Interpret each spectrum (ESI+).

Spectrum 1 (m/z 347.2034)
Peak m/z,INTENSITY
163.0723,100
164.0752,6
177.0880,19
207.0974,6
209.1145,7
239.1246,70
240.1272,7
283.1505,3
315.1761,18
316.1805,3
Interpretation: Fragment formulas: 177.0880 C7H9N6+, 163.0723 C6H7N6+. Tentatively COCNc1nc(N(COC)COC)nc(N(COC)COC)n1 (C13H26N6O5, [M+H]+). (p = 0.69). Retention time: 5.9 min.
Chance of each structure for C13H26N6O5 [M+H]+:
  69% COCNc1nc(N(COC)COC)nc(N(COC)COC)n1
  31% something else

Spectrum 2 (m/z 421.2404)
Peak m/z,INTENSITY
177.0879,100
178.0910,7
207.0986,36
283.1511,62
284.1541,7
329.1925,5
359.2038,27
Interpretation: Assigned ions: 359.2038 C14H27N6O5+, 329.1925 C13H25N6O4+, 207.0986 C8H11N6O+, 177.0879 C7H9N6+. Likely COCOCN(COC)c1nc(N(COC)COC)nc(N(COC)COC)n1 (C16H32N6O7, [M+H]+). Class: Organonitrogen compounds. (p = 0.75). Retention time: 6.8 min.
Chance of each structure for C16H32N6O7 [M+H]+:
  75% COCOCN(COC)c1nc(N(COC)COC)nc(N(COC)COC)n1
  25% something else

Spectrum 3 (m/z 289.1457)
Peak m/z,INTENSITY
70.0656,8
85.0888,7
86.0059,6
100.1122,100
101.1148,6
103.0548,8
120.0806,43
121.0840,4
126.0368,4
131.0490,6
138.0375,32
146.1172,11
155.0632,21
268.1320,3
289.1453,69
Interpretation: Low-mass fragments fit 120.0806 C8H10N+, 103.0548 C8H7+, 70.0656 C4H8N+. Formula: undetermined. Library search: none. Retention time: 7.2 min.

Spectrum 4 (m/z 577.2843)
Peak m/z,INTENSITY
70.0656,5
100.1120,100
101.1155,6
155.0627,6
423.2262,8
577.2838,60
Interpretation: Main product ions: 423.2262 C25H31N2O4+, 155.0627 C7H11N2S+, 100.1120 C6H14N+, 70.0656 C4H8N+. Likely formula C32H40N4O4S ([M+H]+, ion C32H41N4O4S+). (p = 0.76). Retention time: 7.2 min.
Chance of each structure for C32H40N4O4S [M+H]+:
  14% CC(C)C(C(=O)OC(Cc1ccccc1)C(=O)NC(Cc1ccccc1)C(=O)N1CCCC1c1nccs1)N(C)C (in silico)
  86% something else

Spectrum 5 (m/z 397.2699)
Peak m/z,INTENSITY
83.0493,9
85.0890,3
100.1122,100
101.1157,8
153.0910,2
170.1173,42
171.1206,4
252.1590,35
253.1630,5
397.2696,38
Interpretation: Low-mass fragments fit 170.1173 C9H16NO2+, 100.1122 C6H14N+, 83.0493 C5H7O+. Formula candidates: C21H37N2O5+ (81% of fragment height). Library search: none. Retention time: 7.4 min.

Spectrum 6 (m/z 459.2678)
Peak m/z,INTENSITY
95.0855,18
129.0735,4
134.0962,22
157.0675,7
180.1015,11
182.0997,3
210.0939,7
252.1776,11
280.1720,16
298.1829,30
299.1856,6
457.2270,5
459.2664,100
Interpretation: Low-mass fragments fit 134.0962 C9H12N+, 95.0855 C7H11+. Formula: undetermined. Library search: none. Retention time: 8.1 min.

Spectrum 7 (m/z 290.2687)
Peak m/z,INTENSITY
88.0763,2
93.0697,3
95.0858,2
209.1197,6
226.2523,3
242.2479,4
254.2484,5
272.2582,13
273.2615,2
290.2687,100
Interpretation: Mass differences fit H2O to 272.2582, 2 H2O to 254.2484, CH2O2 + H2O to 226.2523. Peaks explained: 272.2582 C16H34NO2+, 254.2484 C16H32NO+, 242.2479 C15H32NO+, 226.2523 C15H32N+, 95.0858 C7H11+, 93.0697 C7H9+. Likely formula C16H35NO3 ([M+H]+, ion C16H36NO3+). (p = 0.85). Retention time: 8.1 min.

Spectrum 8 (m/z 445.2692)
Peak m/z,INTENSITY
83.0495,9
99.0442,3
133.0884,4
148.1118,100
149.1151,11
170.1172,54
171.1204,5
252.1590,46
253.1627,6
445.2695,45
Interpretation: Fragment formulas: 252.1590 C14H22NO3+, 170.1172 C9H16NO2+, 148.1118 C10H14N+, 83.0495 C5H7O+. Tentative composition C25H37N2O5+. (p = 0.66). Retention time: 8.1 min.

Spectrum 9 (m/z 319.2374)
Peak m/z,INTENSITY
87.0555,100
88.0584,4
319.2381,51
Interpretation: Tentative composition C19H31N2O2+. This ion alone may not settle the call. (p = 0.69). Retention time: 8.4 min.

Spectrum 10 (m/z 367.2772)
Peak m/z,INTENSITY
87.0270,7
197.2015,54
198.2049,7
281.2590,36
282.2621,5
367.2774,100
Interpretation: Formula candidates: C21H39N2OS+ (76% of fragment height). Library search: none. Retention time: 8.4 min.

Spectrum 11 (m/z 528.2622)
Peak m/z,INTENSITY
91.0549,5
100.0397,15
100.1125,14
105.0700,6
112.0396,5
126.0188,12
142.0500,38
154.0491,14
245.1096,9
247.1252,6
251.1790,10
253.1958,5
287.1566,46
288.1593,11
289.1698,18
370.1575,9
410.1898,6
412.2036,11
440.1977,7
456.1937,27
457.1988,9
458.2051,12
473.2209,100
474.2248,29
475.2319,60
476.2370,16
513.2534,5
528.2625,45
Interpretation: Low-mass fragments fit 142.0500 C6H8NO3+, 126.0188 C5H4NO3+, 112.0396 C5H6NO2+, 105.0700 C8H9+, 100.1125 C6H14N+, 100.0397 C4H6NO2+, 91.0549 C7H7+. Formula: undetermined. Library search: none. Retention time: 8.4 min.

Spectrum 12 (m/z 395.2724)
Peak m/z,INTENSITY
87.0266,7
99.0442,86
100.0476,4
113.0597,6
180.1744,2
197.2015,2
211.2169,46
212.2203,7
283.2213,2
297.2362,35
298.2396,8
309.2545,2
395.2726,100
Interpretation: Low-mass fragments fit 113.0597 C6H9O2+, 99.0442 C5H7O2+. Formula candidates: C22H39N2O2S+ (80% of fragment height). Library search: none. Retention time: 8.5 min.

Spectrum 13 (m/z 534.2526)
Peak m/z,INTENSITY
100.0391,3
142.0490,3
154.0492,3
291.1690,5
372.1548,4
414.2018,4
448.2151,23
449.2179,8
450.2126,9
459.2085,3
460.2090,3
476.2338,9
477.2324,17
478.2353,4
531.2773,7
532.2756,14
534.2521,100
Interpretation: Tentative composition C24H40NO12+. This ion alone may not settle the call. (p = 0.56). Retention time: 8.6 min.

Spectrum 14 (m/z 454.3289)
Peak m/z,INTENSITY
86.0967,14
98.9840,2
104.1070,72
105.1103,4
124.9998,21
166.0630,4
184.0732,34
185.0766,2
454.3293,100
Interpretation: Peaks explained: 184.0732 C5H15NO4P+, 124.9998 C2H6O4P+, 104.1070 C5H14NO+. Probably LPC O-14:0, C22H48NO6P, as [M+H]+. (p = 0.80). Retention time: 8.8 min.

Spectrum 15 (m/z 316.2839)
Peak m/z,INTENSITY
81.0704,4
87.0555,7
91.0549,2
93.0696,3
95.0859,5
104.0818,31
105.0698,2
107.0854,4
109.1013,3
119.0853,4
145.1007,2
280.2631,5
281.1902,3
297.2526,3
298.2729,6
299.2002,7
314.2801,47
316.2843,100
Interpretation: Mass differences fit H2O to 298.2729, 2 H2O to 280.2631. Tentative composition C18H38NO3+. The call may need more than this one scan. Retention time: 8.9 min.

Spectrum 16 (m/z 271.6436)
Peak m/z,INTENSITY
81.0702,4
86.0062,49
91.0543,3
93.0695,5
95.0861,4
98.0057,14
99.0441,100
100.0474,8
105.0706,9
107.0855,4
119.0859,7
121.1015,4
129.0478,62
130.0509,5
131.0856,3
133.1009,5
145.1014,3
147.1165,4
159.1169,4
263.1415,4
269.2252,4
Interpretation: Formula: undetermined. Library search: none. Retention time: 8.9 min.

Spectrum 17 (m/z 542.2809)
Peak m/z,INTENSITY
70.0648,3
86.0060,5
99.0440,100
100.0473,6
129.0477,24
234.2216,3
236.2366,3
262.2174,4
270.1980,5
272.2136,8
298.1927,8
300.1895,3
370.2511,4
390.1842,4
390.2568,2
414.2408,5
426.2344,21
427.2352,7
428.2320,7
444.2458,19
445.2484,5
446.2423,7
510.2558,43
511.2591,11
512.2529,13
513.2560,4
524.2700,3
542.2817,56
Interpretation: Mass differences fit CH4O to 510.2558. Low-mass fragments fit 99.0440 C5H7O2+. Formula: undetermined. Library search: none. Retention time: 8.9 min.

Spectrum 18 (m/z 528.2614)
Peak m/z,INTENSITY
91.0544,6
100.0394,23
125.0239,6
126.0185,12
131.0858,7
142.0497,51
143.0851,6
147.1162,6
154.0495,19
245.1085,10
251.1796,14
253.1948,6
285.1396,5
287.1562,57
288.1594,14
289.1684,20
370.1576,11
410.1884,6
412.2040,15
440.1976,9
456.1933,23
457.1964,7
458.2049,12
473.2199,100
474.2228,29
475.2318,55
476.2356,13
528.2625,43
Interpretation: Low-mass fragments fit 147.1162 C11H15+, 143.0851 C11H11+, 142.0497 C6H8NO3+, 131.0858 C10H11+, 126.0185 C5H4NO3+, 125.0239 C6H5O3+, 100.0394 C4H6NO2+, 91.0544 C7H7+. Formula: undetermined. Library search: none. Retention time: 9.0 min.

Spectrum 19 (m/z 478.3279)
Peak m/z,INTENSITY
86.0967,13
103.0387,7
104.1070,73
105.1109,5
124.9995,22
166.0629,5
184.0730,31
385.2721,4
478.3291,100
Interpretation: Probably LPC O-16:2, C24H48NO6P, as [M+H]+. (p = 0.78). Retention time: 9.0 min.

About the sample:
Source: Callyspongia (sponge)
Extract: dichloromethane-methanol (1:1)
Method: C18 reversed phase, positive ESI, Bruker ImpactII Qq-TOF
Setting: Solomon Islands
Material: frozen sponge tissue
Study: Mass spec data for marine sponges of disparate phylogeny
